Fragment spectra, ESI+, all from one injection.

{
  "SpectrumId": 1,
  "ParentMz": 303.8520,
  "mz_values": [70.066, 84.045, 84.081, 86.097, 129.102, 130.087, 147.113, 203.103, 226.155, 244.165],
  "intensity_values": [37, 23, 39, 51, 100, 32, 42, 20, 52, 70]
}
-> Low-mass fragments fit 86.097 C5H12N+, 84.081 C5H10N+, 84.045 C4H6NO+, 70.066 C4H8N+. Formula: undetermined. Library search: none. tR 2.5 min.

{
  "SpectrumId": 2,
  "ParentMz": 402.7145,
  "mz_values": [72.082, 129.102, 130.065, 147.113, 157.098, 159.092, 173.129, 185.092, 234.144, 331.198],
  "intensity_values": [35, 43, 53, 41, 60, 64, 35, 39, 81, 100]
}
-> Low-mass fragments fit 159.092 C10H11N2+, 130.065 C9H8N+, 129.102 C6H13N2O+, 72.082 C4H10N+. Formula: undetermined. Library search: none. tR 2.9 min.

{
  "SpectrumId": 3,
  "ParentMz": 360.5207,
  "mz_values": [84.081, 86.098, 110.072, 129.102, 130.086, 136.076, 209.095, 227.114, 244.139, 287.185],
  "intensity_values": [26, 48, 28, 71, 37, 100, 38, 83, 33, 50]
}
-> Low-mass fragments fit 130.086 C6H12NO2+, 84.081 C5H10N+. Formula: undetermined. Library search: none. tR 2.5 min.

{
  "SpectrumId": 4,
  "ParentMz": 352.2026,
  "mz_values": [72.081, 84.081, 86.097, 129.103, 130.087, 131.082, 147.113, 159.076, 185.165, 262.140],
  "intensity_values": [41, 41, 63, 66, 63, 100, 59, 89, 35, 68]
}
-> Low-mass fragments fit 159.076 C6H11N2O3+, 147.113 C6H15N2O2+, 131.082 C5H11N2O2+, 130.087 C6H12NO2+, 129.103 C6H13N2O+, 86.097 C5H12N+, 84.081 C5H10N+, 72.081 C4H10N+. Formula: undetermined. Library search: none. tR 2.4 min.

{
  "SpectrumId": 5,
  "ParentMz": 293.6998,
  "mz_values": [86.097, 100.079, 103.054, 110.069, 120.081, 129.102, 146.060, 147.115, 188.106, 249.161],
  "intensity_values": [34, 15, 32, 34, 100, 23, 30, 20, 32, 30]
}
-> Low-mass fragments fit 86.097 C5H12N+. Formula: undetermined. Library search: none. tR 2.7 min.

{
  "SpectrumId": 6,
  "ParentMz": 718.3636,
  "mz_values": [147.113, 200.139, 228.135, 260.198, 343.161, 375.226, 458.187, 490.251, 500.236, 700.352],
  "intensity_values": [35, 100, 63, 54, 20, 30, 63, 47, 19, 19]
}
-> Losses from the precursor: H2O to 700.352. Low-mass fragments fit 147.113 C6H15N2O2+. Formula: undetermined. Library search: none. tR 2.8 min.

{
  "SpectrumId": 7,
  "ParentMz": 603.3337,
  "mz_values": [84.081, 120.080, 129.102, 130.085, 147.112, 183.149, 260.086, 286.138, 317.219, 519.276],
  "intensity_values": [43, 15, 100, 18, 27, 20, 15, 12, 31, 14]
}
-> Low-mass fragments fit 147.112 C6H15N2O2+, 129.102 C6H13N2O+, 120.080 C8H10N+, 84.081 C5H10N+. Formula: undetermined. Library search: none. tR 3.2 min.

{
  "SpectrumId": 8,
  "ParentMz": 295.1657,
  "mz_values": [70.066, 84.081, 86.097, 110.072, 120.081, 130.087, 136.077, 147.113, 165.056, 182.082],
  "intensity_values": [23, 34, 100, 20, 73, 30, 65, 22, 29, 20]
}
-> C15H23N2O4+; most likely C15H22N2O4 as [M+H]+. No structure assigned. tR 2.6 min.
Ranked candidates for C15H22N2O4 [M+H]+: H-Leu-Tyr-OH, CC(C)CC(N)C(=O)NC(Cc1ccc(O)cc1)C(=O)O: 47% | Ile-Tyr, CCC(C)C(N)C(=O)NC(Cc1ccc(O)cc1)C(=O)O: 5% | none of these: 48%
Peaks: 182.082 C9H12NO3+ | 165.056 C9H9O3+ | 147.113 C6H15N2O2+ | 136.077 C8H10NO+ | 130.087 C6H12NO2+ | 120.081 C8H10N+ | 86.097 C5H12N+ | 84.081 C5H10N+ | 70.066 C4H8N+

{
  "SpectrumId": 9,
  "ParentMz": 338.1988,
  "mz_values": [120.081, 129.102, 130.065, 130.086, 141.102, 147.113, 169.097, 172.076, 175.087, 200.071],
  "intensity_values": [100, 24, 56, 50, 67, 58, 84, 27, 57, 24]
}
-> Low-mass fragments fit 130.086 C6H12NO2+, 130.065 C9H8N+, 120.081 C8H10N+. Formula: undetermined. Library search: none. tR 2.9 min.

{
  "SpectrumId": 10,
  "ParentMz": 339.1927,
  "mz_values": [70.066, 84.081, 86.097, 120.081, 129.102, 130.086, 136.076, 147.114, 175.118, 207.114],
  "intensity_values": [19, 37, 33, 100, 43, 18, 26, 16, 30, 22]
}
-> Low-mass fragments fit 129.102 C6H13N2O+, 120.081 C8H10N+, 86.097 C5H12N+, 84.081 C5H10N+, 70.066 C4H8N+. Formula: undetermined. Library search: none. tR 2.6 min.

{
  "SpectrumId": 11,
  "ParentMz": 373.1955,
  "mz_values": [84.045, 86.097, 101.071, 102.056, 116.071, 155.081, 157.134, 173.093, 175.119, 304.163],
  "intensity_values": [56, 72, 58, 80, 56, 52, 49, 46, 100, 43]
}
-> Low-mass fragments fit 116.071 C5H10NO2+, 102.056 C4H8NO2+, 101.071 C4H9N2O+, 86.097 C5H12N+, 84.045 C4H6NO+. Formula: undetermined. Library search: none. tR 2.5 min.

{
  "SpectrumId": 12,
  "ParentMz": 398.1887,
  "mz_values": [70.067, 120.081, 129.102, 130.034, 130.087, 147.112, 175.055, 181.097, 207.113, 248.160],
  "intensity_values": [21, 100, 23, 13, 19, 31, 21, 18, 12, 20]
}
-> Low-mass fragments fit 147.112 C6H15N2O2+, 130.087 C6H12NO2+, 120.081 C8H10N+. Formula: undetermined. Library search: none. tR 3.0 min.

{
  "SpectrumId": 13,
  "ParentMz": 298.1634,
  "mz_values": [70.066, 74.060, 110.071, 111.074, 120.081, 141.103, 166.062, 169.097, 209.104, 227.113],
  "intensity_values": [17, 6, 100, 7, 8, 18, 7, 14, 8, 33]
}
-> Low-mass fragments fit 141.103 C7H13N2O+, 120.081 C8H10N+, 110.071 C5H8N3+, 74.060 C3H8NO+, 70.066 C4H8N+. Formula: undetermined. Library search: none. tR 2.5 min.

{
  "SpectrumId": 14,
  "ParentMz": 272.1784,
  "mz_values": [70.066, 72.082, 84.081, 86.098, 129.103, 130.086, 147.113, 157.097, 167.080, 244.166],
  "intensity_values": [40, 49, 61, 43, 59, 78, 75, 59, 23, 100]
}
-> Low-mass fragments fit 129.103 C6H13N2O+, 84.081 C5H10N+, 72.082 C4H10N+, 70.066 C4H8N+. Formula: undetermined. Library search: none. tR 2.4 min.

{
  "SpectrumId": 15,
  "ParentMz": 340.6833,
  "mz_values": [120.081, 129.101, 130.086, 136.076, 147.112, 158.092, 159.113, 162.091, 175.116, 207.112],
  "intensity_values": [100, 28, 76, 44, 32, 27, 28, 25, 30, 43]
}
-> Low-mass fragments fit 136.076 C8H10NO+, 120.081 C8H10N+. Formula: undetermined. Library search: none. tR 2.6 min.

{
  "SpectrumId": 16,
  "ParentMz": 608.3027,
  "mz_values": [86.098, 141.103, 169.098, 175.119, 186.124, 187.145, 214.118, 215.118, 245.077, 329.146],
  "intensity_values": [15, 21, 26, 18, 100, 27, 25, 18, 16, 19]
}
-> Formula: undetermined. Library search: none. tR 3.1 min.

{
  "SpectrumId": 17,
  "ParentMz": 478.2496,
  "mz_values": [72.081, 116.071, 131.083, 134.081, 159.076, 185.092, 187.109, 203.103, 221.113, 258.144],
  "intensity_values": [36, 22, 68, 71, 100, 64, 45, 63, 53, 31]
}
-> Low-mass fragments fit 159.076 C6H11N2O3+, 134.081 C5H12NO3+, 116.071 C5H10NO2+, 72.081 C4H10N+. Formula: undetermined. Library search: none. tR 2.5 min.

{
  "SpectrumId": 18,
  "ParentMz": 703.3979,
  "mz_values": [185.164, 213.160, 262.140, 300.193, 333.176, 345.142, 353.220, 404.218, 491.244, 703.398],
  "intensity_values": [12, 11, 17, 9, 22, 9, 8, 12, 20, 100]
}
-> C30H55N8O11+; most likely C30H54N8O11 as [M+H]+. No structure assigned. tR 2.4 min.
Ranked candidates for C30H54N8O11 [M+H]+: CC(C)CC(NC(=O)C(N)C(C)C)C(=O)NC(CO)C(=O)NC(C)C(=O)NC(C)C(=O)NC(CC(=O)O)C(=O)NC(CCCCN)C(=O)O (in silico): 8% | CCC(C)C(NC(=O)C(N)C(C)C)C(=O)NC(CO)C(=O)NC(C)C(=O)NC(C)C(=O)NC(CC(=O)O)C(=O)NC(CCCCN)C(=O)O (in silico): 6% | none of these: 86%
Peaks: 703.398 C30H55N8O11+ precursor | 404.218 C21H30N3O5+ | 213.160 C11H21N2O2+ | 185.164 C10H21N2O+

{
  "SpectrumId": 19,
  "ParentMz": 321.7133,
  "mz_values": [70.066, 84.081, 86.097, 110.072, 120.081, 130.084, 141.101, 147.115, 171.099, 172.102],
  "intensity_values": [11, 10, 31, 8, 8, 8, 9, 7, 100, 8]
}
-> Low-mass fragments fit 120.081 C8H10N+, 86.097 C5H12N+, 84.081 C5H10N+. Formula: undetermined. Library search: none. tR 2.8 min.

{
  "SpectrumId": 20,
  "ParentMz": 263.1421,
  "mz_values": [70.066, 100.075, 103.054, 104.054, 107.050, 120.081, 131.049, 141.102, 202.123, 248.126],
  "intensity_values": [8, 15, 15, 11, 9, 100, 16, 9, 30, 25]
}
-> Tentative composition C11H23N2O3S+. This spectrum alone may not be enough to confirm it. tR 2.7 min.
Ranked candidates for C11H22N2O3S [M+H]+: Leu-met, CSCCC(NC(=O)C(N)CC(C)C)C(=O)O: 31% | H-Ile-Met-OH, CCC(C)C(N)C(=O)NC(CCSC)C(=O)O: 6% | none of these: 63%
Peaks: 141.102 C7H13N2O+ | 131.049 C9H7O+ | 120.081 C8H10N+ | 103.054 C8H7+ | 100.075 C5H10NO+ | 70.066 C4H8N+

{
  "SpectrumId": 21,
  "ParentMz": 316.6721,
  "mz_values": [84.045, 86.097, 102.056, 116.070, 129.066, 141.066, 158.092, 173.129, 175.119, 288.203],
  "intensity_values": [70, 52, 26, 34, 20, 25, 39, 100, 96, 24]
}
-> Low-mass fragments fit 116.070 C5H10NO2+, 102.056 C4H8NO2+, 86.097 C5H12N+, 84.045 C4H6NO+. Formula: undetermined. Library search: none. tR 2.2 min.

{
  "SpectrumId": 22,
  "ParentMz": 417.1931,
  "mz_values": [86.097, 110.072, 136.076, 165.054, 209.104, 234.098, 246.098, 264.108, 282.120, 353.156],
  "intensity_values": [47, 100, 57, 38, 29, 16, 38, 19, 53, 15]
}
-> Low-mass fragments fit 86.097 C5H12N+. Formula: undetermined. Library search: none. tR 2.5 min.

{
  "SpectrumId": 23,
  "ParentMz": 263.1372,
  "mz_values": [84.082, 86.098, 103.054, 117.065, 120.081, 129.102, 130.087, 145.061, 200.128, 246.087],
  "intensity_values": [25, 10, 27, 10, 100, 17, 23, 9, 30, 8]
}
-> Low-mass fragments fit 145.061 C5H9N2O3+, 130.087 C6H12NO2+, 120.081 C8H10N+, 103.054 C8H7+, 84.082 C5H10N+. Formula: undetermined. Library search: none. tR 0.7 min.

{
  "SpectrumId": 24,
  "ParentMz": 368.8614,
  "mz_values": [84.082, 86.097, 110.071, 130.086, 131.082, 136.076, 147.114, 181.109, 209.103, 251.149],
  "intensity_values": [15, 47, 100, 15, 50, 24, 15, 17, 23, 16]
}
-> Low-mass fragments fit 136.076 C8H10NO+, 131.082 C5H11N2O2+, 110.071 C5H8N3+, 86.097 C5H12N+, 84.082 C5H10N+. Formula: undetermined. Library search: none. tR 3.1 min.

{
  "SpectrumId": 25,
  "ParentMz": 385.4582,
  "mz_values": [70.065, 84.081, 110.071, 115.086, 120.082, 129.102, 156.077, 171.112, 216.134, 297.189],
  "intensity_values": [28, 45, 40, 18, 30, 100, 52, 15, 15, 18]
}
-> Low-mass fragments fit 110.071 C5H8N3+, 84.081 C5H10N+, 70.065 C4H8N+. Formula: undetermined. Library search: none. tR 2.9 min.

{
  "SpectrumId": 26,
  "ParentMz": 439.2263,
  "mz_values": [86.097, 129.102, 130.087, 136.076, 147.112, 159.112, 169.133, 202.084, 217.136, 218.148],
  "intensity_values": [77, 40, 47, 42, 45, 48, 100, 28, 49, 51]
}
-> Low-mass fragments fit 147.112 C6H15N2O2+, 136.076 C8H10NO+, 130.087 C6H12NO2+. Formula: undetermined. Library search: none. tR 2.7 min.

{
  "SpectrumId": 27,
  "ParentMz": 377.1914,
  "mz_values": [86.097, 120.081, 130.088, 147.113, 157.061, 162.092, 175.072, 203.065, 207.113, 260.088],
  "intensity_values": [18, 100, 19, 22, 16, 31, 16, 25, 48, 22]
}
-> Low-mass fragments fit 157.061 C6H9N2O3+, 147.113 C6H15N2O2+, 120.081 C8H10N+, 86.097 C5H12N+. Ranked ion formulas (unconfirmed): C16H29N2O8+ 0.27. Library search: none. tR 2.9 min.

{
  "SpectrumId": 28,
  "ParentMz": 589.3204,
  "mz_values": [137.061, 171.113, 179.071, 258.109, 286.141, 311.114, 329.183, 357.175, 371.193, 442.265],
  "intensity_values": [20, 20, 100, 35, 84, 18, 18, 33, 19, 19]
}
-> Formula: undetermined. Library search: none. tR 2.9 min.

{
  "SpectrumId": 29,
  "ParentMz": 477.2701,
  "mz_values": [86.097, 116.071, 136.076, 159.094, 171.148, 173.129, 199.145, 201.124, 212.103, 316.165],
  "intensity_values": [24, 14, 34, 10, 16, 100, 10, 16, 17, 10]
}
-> C24H37N4O6+; most likely C24H36N4O6 as [M+H]+. No structure assigned. This scan alone may not settle the call. tR 3.1 min.
Ranked candidates for C24H36N4O6 [M+H]+: CC(C)C(N)C(=O)NC(C(=O)NC(Cc1ccc(O)cc1)C(=O)N1CCCC1C(=O)O)C(C)C (in silico): 17% | none of these: 83%
Peaks: 316.165 C17H22N3O3+ | 212.103 C9H14N3O3+ | 201.124 C9H17N2O3+ | 199.145 C10H19N2O2+ | 173.129 C8H17N2O2+ | 136.076 C8H10NO+ | 116.071 C5H10NO2+ | 86.097 C5H12N+

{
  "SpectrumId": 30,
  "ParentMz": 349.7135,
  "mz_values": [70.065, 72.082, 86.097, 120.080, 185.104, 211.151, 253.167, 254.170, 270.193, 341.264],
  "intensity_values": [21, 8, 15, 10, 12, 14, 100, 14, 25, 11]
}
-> Low-mass fragments fit 120.080 C8H10N+, 86.097 C5H12N+, 70.065 C4H8N+. Formula: undetermined. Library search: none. tR 3.2 min.

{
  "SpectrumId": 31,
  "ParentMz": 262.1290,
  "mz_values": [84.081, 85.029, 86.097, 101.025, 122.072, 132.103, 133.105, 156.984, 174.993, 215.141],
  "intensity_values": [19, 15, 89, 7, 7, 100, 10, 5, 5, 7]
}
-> Tentative composition C11H20NO6+. tR 0.5 min.
Peaks: 132.103 C6H14NO2+ | 86.097 C5H12N+ | 85.029 C4H5O2+ | 84.081 C5H10N+

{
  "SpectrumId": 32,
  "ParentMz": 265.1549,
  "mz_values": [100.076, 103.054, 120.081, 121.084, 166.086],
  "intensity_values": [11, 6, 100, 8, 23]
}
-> [M+H]+ of C14H20N2O3; a weak lead is 2-(5-aminopentanoylamino)-3-phenylpropanoic acid, NCCCCC(=O)NC(Cc1ccccc1)C(=O)O or something close to it. tR 0.9 min.
Ranked candidates for C14H20N2O3 [M+H]+: 2-(5-aminopentanoylamino)-3-phenylpropanoic acid, NCCCCC(=O)NC(Cc1ccccc1)C(=O)O: 24% | 2-(4-aminopentanoylamino)-3-phenylpropanoic acid, CC(N)CCC(=O)NC(Cc1ccccc1)C(=O)O: 11% | 2-[(4-amino-2-methylbutanoyl)amino]-3-phenylpropanoic acid, CC(CCN)C(=O)NC(Cc1ccccc1)C(=O)O: 4% | none of these: 61%
Peaks: 166.086 C9H12NO2+ (C5H9NO lost) | 120.081 C8H10N+ | 103.054 C8H7+ | 100.076 C5H10NO+

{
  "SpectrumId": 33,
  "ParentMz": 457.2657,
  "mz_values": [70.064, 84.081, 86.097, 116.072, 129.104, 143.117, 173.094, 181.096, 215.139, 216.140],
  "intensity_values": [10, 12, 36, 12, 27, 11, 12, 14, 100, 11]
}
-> Tentative composition C21H37N4O7+. tR 2.9 min.
Peaks: 215.139 C10H19N2O3+ | 86.097 C5H12N+ | 84.081 C5H10N+ | 70.064 C4H8N+

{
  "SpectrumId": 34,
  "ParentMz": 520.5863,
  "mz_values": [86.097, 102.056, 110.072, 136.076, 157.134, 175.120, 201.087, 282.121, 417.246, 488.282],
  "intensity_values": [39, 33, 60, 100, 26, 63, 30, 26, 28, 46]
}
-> Low-mass fragments fit 157.134 C8H17N2O+, 136.076 C8H10NO+, 102.056 C4H8NO2+, 86.097 C5H12N+. Formula: undetermined. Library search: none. tR 3.1 min.

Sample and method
Organism: Acinonyx jubatus
Acquired on: maXis
Health: healthy
Material: feces
Method: C18 positive ESI maXis
Dataset: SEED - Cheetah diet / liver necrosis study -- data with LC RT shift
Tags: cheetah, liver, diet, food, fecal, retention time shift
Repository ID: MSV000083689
